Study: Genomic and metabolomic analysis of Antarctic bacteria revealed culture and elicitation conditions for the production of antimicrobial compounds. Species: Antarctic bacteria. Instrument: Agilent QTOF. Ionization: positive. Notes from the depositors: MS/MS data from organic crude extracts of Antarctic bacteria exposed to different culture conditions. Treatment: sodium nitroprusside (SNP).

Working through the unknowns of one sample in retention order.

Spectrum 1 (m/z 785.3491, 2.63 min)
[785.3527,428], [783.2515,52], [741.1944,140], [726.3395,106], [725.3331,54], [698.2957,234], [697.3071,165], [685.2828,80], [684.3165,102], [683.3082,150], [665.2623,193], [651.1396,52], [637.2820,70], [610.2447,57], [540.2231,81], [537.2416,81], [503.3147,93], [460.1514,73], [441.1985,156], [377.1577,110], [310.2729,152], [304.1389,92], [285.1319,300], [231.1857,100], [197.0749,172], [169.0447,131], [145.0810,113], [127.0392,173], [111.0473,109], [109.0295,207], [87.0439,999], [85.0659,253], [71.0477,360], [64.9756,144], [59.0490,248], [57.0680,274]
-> Small ions: 87.0439 C4H7O2+, 85.0659 C5H9O+, 59.0490 C3H7O+. No formula scored well. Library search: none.

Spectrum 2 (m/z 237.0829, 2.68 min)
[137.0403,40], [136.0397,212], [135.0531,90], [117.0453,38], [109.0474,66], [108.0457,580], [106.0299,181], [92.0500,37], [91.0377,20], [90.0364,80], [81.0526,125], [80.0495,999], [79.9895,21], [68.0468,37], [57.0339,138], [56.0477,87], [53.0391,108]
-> Small ions: 80.0495 C5H6N+, 57.0339 C3H5O+, 56.0477 C3H6N+, 53.0391 C4H5+. No formula scored well. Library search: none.

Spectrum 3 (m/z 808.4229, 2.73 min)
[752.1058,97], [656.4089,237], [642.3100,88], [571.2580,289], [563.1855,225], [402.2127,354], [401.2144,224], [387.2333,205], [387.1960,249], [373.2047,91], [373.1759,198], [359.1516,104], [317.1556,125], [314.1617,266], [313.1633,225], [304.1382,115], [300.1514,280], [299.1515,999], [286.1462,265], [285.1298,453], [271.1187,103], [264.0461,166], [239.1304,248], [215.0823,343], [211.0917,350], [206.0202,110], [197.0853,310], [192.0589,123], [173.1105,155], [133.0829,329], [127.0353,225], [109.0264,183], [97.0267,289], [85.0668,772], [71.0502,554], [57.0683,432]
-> Small ions: 71.0502 C4H7O+, 57.0683 C4H9+. No formula scored well. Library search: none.

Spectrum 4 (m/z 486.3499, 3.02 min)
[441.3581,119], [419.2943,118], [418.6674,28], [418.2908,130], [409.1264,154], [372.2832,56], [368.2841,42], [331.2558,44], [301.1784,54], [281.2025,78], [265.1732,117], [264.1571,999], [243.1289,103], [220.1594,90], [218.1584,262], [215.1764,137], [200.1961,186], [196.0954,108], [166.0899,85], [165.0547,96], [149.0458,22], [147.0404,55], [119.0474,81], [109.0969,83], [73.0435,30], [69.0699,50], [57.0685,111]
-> Mass differences fit C5H8 to 418.2908. Small ions: 69.0699 C5H9+, 57.0685 C4H9+. No formula scored well. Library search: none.

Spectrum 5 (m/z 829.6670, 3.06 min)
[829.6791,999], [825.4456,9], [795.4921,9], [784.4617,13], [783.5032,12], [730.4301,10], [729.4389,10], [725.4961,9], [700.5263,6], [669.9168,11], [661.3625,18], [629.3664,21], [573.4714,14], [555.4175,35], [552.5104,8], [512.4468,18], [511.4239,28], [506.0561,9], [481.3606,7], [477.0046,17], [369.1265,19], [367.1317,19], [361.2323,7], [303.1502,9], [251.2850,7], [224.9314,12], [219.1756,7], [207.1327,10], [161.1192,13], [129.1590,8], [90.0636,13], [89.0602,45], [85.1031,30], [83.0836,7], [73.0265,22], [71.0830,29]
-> Small ions: 89.0602 C4H9O2+, 83.0836 C6H11+, 73.0265 C3H5O2+. No formula scored well. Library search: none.

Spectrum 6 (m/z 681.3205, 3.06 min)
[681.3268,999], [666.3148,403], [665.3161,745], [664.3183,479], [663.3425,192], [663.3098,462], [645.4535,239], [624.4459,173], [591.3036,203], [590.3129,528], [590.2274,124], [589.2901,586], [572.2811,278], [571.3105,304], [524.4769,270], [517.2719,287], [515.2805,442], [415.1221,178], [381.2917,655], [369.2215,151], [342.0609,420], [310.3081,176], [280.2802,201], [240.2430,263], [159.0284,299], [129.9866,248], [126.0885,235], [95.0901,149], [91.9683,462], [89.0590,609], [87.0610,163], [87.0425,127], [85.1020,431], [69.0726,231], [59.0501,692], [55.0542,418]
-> Mass differences fit H2O to 663.3098. Small ions: 89.0590 C4H9O2+, 87.0425 C4H7O2+, 85.1020 C6H13+, 59.0501 C3H7O+, 55.0542 C4H7+. No formula scored well. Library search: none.
